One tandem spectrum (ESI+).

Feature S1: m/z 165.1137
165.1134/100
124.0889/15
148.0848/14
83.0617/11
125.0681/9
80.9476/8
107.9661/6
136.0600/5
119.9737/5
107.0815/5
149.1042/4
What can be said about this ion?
Best ion formula, uncertain: C8H13N4+. A better scan would help confirm this. RT 14.5 min.

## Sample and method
Species: Mus musculus
Acquired on: maXis
Health: autism spectrum disorder model
Study: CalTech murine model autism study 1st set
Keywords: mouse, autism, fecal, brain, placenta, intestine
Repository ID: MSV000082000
